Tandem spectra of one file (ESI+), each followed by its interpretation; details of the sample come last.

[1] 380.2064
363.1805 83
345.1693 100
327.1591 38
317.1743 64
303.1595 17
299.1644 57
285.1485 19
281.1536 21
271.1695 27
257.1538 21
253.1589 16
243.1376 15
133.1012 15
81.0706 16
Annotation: C20H30NO6+; most likely C20H26O6 as [M+NH4]+. No structure assigned. Estimated probability 0.96. RT 7.7 min.
Annotated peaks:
- 81.0706 = C6H9+
- 243.1376 = C16H19O2+ loss of C4H11NO4
- 253.1589 = C18H21O+ loss of C2H9NO5
- 257.1538 = C17H21O2+ loss of C3H9NO4
- 271.1695 = C18H23O2+ loss of C2H7NO4
- 281.1536 = C19H21O2+ loss of CH9NO4
- 285.1485 = C18H21O3+ loss of C2H9NO3
- 299.1644 = C19H23O3+ loss of CH7NO3
- 303.1595 = C18H23O4+ loss of C2H7NO2
- 327.1591 = C20H23O4+ loss of 2 H2O + NH3
- 363.1805 = C20H27O6+ loss of NH3

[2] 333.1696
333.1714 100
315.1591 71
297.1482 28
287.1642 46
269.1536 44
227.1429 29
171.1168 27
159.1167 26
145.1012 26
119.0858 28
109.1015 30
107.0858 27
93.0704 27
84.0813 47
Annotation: Precursor loses H2O to 315.1591, 2 H2O to 297.1482, CH2O2 to 287.1642, CH2O2 + H2O to 269.1536. Low-mass fragments fit 171.1168 C13H15+, 119.0858 C9H11+, 109.1015 C8H13+, 107.0858 C8H11+, 93.0704 C7H9+, 84.0813 C5H10N+. RT 7.1 min.

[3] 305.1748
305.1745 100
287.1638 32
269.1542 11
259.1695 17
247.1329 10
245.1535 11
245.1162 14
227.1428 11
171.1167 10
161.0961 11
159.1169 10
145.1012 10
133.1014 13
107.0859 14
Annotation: Ion formula C18H25O4+; adduct and structure open. Estimated probability 1.00. RT 8.5 min.
Annotated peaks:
- 107.0859 = C8H11+ loss of C10H14O4
- 159.1169 = C12H15+ loss of C6H10O4
- 161.0961 = C11H13O+ loss of C7H12O3
- 171.1167 = C13H15+ loss of C5H10O4
- 227.1428 = C16H19O+ loss of C2H6O3
- 245.1535 = C16H21O2+ loss of C2H4O2
- 247.1329 = C15H19O3+ loss of C3H6O
- 259.1695 = C17H23O2+ loss of CH2O2
- 269.1542 = C18H21O2+ loss of 2 H2O
- 305.1745 = C18H25O4+ (precursor)

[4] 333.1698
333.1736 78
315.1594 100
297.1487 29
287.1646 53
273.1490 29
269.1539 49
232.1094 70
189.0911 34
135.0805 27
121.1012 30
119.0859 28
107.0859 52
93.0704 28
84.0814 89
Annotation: Precursor loses H2O to 315.1594, CH2O2 to 287.1646, C2H4O2 to 273.1490, CH2O2 + H2O to 269.1539. Low-mass fragments fit 135.0805 C9H11O+, 119.0859 C9H11+, 107.0859 C8H11+, 93.0704 C7H9+, 84.0814 C5H10N+. RT 7.3 min.

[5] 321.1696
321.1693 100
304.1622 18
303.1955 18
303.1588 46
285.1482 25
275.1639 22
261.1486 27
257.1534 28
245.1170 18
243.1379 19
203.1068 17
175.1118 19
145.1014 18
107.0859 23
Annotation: C18H25O5+; most likely C18H24O5 as [M+H]+. No structure assigned. Estimated probability 0.88. RT 8.1 min.
Annotated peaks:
- 107.0859 = C8H11+
- 175.1118 = C12H15O+ loss of C6H10O4
- 203.1068 = C13H15O2+ loss of C5H10O3
- 243.1379 = C16H19O2+ loss of C2H6O3
- 245.1170 = C15H17O3+ loss of C3H8O2
- 257.1534 = C17H21O2+ loss of CH2O2 + H2O
- 261.1486 = C16H21O3+ loss of C2H4O2
- 321.1693 = C18H25O5+ (precursor)

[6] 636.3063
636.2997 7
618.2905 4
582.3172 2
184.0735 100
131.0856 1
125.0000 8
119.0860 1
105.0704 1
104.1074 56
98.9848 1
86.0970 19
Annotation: Low-mass fragments fit 104.1074 C5H14NO+, 86.0970 C5H12N+. RT 8.5 min.

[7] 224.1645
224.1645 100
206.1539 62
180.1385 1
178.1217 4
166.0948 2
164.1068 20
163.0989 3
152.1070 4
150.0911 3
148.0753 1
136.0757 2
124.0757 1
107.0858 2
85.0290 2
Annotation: C13H22NO2+; most likely C13H21NO2 as [M+H]+. No structure assigned. Estimated probability 0.85. RT 8.0 min.
Annotated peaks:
- 150.0911 = C9H12NO+ loss of C4H10O
- 152.1070 = C9H14NO+ loss of C4H8O
- 164.1068 = C10H14NO+ loss of C3H8O
- 206.1539 = C13H20NO+ loss of H2O
- 224.1645 = C13H22NO2+ (precursor)

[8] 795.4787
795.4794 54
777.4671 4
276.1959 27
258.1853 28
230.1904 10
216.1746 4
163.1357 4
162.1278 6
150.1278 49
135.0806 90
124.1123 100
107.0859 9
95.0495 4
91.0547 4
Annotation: Low-mass fragments fit 162.1278 C11H16N+, 150.1278 C10H16N+, 135.0806 C9H11O+, 124.1123 C8H14N+, 107.0859 C8H11+. RT 8.0 min.

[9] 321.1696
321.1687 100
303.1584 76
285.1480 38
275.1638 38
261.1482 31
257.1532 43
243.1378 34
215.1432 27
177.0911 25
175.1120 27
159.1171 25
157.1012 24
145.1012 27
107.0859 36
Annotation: C18H25O5+; most likely C18H24O5 as [M+H]+. No structure assigned. Estimated probability 0.90. RT 7.5 min.
Annotated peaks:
- 107.0859 = C8H11+
- 159.1171 = C12H15+ loss of C6H10O5
- 175.1120 = C12H15O+ loss of C6H10O4
- 177.0911 = C11H13O2+ loss of C7H12O3
- 215.1432 = C15H19O+ loss of C3H6O4
- 243.1378 = C16H19O2+ loss of C2H6O3
- 321.1687 = C18H25O5+ (precursor)

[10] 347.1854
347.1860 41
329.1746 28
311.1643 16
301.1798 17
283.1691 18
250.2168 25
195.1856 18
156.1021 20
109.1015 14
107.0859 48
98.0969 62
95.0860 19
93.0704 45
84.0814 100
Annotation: Precursor loses 2 H2O to 311.1643, CH2O2 to 301.1798. Low-mass fragments fit 156.1021 C8H14NO2+, 109.1015 C8H13+, 107.0859 C8H11+, 98.0969 C6H12N+, 95.0860 C7H11+, 93.0704 C7H9+, 84.0814 C5H10N+. RT 7.6 min.

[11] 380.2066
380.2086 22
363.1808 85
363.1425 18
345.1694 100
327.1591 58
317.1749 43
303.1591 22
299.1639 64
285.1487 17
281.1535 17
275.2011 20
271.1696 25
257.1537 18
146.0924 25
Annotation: C20H30NO6+; most likely C20H26O6 as [M+NH4]+. No structure assigned. Estimated probability 0.97. RT 7.1 min.
Annotated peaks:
- 257.1537 = C17H21O2+ loss of C3H9NO4
- 271.1696 = C18H23O2+ loss of C2H7NO4
- 275.2011 = C18H27O2+ loss of C2H3NO4
- 281.1535 = C19H21O2+ loss of CH9NO4
- 285.1487 = C18H21O3+ loss of C2H9NO3
- 303.1591 = C18H23O4+ loss of C2H7NO2
- 317.1749 = C19H25O4+ loss of CH5NO2
- 327.1591 = C20H23O4+ loss of 2 H2O + NH3
- 363.1808 = C20H27O6+ loss of NH3
- 380.2086 = C20H30NO6+ (precursor)

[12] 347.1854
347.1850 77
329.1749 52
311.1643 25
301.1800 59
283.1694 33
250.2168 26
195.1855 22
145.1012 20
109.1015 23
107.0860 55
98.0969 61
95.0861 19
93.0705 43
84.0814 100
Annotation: Precursor loses H2O to 329.1749, 2 H2O to 311.1643, CH2O2 to 301.1800, CH2O2 + H2O to 283.1694. Low-mass fragments fit 109.1015 C8H13+, 107.0860 C8H11+, 98.0969 C6H12N+, 95.0861 C7H11+, 93.0705 C7H9+, 84.0814 C5H10N+. RT 7.7 min.

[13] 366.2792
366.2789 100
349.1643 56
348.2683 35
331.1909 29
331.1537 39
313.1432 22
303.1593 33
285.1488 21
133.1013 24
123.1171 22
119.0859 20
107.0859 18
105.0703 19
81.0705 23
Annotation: Ion formula probably C25H36NO+. This scan alone may not settle the call. Estimated probability 0.81. RT 7.8 min.
Annotated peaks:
- 81.0705 = C6H9+
- 105.0703 = C8H9+
- 107.0859 = C8H11+
- 119.0859 = C9H11+
- 123.1171 = C9H15+
- 366.2789 = C25H36NO+ (precursor)

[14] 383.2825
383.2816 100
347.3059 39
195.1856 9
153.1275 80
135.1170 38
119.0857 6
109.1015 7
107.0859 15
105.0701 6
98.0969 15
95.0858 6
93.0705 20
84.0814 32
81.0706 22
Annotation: Precursor loses HCl to 347.3059. Low-mass fragments fit 153.1275 C10H17O+, 135.1170 C10H15+, 119.0857 C9H11+, 109.1015 C8H13+, 107.0859 C8H11+, 105.0701 C8H9+, 98.0969 C6H12N+, 95.0858 C7H11+, 93.0705 C7H9+, 84.0814 C5H10N+, 81.0706 C6H9+. RT 8.5 min.

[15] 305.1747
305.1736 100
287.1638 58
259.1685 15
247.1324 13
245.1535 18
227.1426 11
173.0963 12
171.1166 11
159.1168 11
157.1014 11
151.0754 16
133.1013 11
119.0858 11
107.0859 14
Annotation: Precursor loses C2H4O2 to 245.1535, C6H10O4 to 159.1168. Low-mass fragments fit 159.1168 C12H15+, 119.0858 C9H11+, 107.0859 C8H11+. RT 7.4 min.

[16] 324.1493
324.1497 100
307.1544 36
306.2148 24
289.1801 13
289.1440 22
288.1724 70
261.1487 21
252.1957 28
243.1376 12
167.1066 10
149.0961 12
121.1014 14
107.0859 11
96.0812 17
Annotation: Low-mass fragments fit 149.0961 C10H13O+, 107.0859 C8H11+, 96.0812 C6H10N+. RT 7.2 min.

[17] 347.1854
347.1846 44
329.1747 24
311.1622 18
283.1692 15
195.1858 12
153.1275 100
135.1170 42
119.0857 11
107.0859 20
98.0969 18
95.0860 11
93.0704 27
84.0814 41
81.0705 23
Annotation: Precursor loses CH2O2 + H2O to 283.1692. Low-mass fragments fit 153.1275 C10H17O+, 135.1170 C10H15+, 119.0857 C9H11+, 107.0859 C8H11+, 98.0969 C6H12N+, 95.0860 C7H11+, 93.0704 C7H9+, 84.0814 C5H10N+, 81.0705 C6H9+. RT 8.3 min.

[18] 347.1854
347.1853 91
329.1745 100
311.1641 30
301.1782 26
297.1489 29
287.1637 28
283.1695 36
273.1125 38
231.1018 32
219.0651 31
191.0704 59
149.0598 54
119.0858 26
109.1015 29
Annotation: Ion formula C20H27O5+; adduct and structure open. Estimated probability 0.99. RT 8.5 min.
Annotated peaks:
- 109.1015 = C8H13+
- 119.0858 = C9H11+
- 149.0598 = C9H9O2+ loss of C11H18O3
- 191.0704 = C11H11O3+ loss of C9H16O2
- 219.0651 = C12H11O4+ loss of C8H16O
- 231.1018 = C14H15O3+ loss of C6H12O2
- 273.1125 = C16H17O4+ loss of C4H10O
- 283.1695 = C19H23O2+ loss of CH2O2 + H2O
- 297.1489 = C19H21O3+ loss of CH6O2
- 311.1641 = C20H23O3+ loss of 2 H2O
- 347.1853 = C20H27O5+ (precursor)

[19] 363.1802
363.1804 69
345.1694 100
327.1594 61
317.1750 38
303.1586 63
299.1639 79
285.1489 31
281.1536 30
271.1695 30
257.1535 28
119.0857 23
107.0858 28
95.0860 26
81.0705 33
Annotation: C20H27O6+; most likely C20H26O6 as [M+H]+. No structure assigned. Estimated probability 0.92. RT 7.2 min.
Annotated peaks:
- 81.0705 = C6H9+
- 95.0860 = C7H11+
- 107.0858 = C8H11+
- 119.0857 = C9H11+
- 257.1535 = C17H21O2+ loss of C3H6O4
- 271.1695 = C18H23O2+ loss of C2H4O4
- 281.1536 = C19H21O2+ loss of CH6O4
- 285.1489 = C18H21O3+ loss of C2H6O3
- 317.1750 = C19H25O4+ loss of CH2O2
- 327.1594 = C20H23O4+ loss of 2 H2O
- 363.1804 = C20H27O6+ (precursor)

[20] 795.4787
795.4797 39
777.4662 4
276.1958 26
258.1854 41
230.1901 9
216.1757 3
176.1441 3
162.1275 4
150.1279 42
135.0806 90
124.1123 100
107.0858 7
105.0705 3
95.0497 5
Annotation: Low-mass fragments fit 150.1279 C10H16N+, 135.0806 C9H11O+, 124.1123 C8H14N+, 107.0858 C8H11+. RT 8.3 min.

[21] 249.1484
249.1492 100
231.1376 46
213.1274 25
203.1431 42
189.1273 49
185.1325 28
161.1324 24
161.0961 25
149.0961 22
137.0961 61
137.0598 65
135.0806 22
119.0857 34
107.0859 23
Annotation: C15H21O3+; most likely C15H20O3 as [M+H]+. No structure assigned. Estimated probability 0.78. RT 7.4 min.
Annotated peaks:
- 107.0859 = C8H11+ loss of C7H10O3
- 119.0857 = C9H11+ loss of C6H10O3
- 135.0806 = C9H11O+ loss of C6H10O2
- 137.0598 = C8H9O2+ loss of C7H12O
- 137.0961 = C9H13O+ loss of C6H8O2
- 149.0961 = C10H13O+ loss of C5H8O2
- 161.0961 = C11H13O+ loss of C4H8O2
- 161.1324 = C12H17+ loss of C3H4O3
- 185.1325 = C14H17+ loss of CH2O2 + H2O
- 189.1273 = C13H17O+ loss of C2H4O2
- 203.1431 = C14H19O+ loss of CH2O2
- 213.1274 = C15H17O+ loss of 2 H2O
- 231.1376 = C15H19O2+ loss of H2O
- 249.1492 = C15H21O3+ (precursor)

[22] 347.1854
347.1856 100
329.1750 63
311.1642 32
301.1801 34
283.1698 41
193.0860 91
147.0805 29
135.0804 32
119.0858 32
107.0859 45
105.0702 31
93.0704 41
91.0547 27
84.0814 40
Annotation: Precursor loses H2O to 329.1750, 2 H2O to 311.1642, CH2O2 to 301.1801, CH2O2 + H2O to 283.1698. Low-mass fragments fit 147.0805 C10H11O+, 135.0804 C9H11O+, 119.0858 C9H11+, 107.0859 C8H11+, 105.0702 C8H9+, 93.0704 C7H9+, 91.0547 C7H7+, 84.0814 C5H10N+. RT 7.8 min.

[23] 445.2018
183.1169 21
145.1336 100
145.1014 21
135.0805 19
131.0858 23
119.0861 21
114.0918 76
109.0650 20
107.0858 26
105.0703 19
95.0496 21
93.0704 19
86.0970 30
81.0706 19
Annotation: Ranked ion formulas (unconfirmed): C29H25N4O+, score 0.34. Low-mass fragments fit 145.1336 C7H17N2O+, 135.0805 C9H11O+, 131.0858 C10H11+, 119.0861 C9H11+, 114.0918 C6H12NO+, 109.0650 C7H9O+, 107.0858 C8H11+, 105.0703 C8H9+, 95.0496 C6H7O+, 93.0704 C7H9+, 86.0970 C5H12N+. RT 7.6 min.

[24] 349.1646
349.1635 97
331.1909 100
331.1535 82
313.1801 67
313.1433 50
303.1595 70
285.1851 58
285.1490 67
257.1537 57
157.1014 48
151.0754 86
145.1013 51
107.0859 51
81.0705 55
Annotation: C19H25O6+; most likely C19H24O6 as [M+H]+. No structure assigned. Estimated probability 0.85. RT 7.4 min.
Annotated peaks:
- 81.0705 = C6H9+
- 107.0859 = C8H11+
- 151.0754 = C9H11O2+ loss of C10H14O4
- 257.1537 = C17H21O2+ loss of C2H4O4
- 285.1490 = C18H21O3+ loss of CH2O2 + H2O
- 303.1595 = C18H23O4+ loss of CH2O2
- 313.1433 = C19H21O4+ loss of 2 H2O
- 349.1635 = C19H25O6+ (precursor)

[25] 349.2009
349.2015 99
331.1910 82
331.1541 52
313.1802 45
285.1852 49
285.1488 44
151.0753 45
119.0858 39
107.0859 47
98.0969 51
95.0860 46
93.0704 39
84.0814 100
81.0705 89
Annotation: Precursor loses H2O to 331.1910, 2 H2O to 313.1802, CH2O2 + H2O to 285.1852. Low-mass fragments fit 119.0858 C9H11+, 107.0859 C8H11+, 98.0969 C6H12N+, 95.0860 C7H11+, 93.0704 C7H9+, 84.0814 C5H10N+, 81.0705 C6H9+. RT 7.7 min.

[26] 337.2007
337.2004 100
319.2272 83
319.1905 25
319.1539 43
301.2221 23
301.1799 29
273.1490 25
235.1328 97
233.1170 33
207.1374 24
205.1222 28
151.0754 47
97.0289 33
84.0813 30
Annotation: Precursor loses H2O to 319.1905, 2 H2O to 301.1799. Low-mass fragments fit 97.0289 C5H5O2+, 84.0813 C5H10N+. RT 7.5 min.

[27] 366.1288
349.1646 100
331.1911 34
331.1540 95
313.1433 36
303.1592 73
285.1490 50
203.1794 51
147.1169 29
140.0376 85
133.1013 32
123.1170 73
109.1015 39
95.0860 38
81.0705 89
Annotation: Low-mass fragments fit 147.1169 C11H15+, 123.1170 C9H15+, 109.1015 C8H13+, 95.0860 C7H11+, 81.0705 C6H9+. RT 7.1 min.

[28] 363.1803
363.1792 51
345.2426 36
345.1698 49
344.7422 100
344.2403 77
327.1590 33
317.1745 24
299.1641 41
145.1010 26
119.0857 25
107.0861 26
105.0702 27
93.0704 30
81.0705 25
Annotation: C20H27O6+; most likely C20H26O6 as [M+H]+. No structure assigned. Estimated probability 0.94. RT 7.9 min.
Annotated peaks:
- 81.0705 = C6H9+
- 93.0704 = C7H9+
- 105.0702 = C8H9+
- 107.0861 = C8H11+
- 119.0857 = C9H11+
- 299.1641 = C19H23O3+ loss of CH2O2 + H2O
- 327.1590 = C20H23O4+ loss of 2 H2O
- 345.1698 = C20H25O5+ loss of H2O
- 363.1792 = C20H27O6+ (precursor)

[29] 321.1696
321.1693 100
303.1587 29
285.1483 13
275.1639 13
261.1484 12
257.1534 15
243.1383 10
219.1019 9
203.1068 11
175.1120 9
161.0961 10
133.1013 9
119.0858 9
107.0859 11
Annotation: C18H25O5+; most likely C18H24O5 as [M+H]+. No structure assigned. Estimated probability 0.87. RT 7.6 min.
Annotated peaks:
- 107.0859 = C8H11+
- 119.0858 = C9H11+
- 161.0961 = C11H13O+ loss of C7H12O4
- 175.1120 = C12H15O+ loss of C6H10O4
- 203.1068 = C13H15O2+ loss of C5H10O3
- 219.1019 = C13H15O3+ loss of C5H10O2
- 243.1383 = C16H19O2+ loss of C2H6O3
- 257.1534 = C17H21O2+ loss of CH2O2 + H2O
- 261.1484 = C16H21O3+ loss of C2H4O2
- 275.1639 = C17H23O3+ loss of CH2O2
- 321.1693 = C18H25O5+ (precursor)

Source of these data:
Source given for the study: environmental samples
Acquired on: Q Exactive
Preparation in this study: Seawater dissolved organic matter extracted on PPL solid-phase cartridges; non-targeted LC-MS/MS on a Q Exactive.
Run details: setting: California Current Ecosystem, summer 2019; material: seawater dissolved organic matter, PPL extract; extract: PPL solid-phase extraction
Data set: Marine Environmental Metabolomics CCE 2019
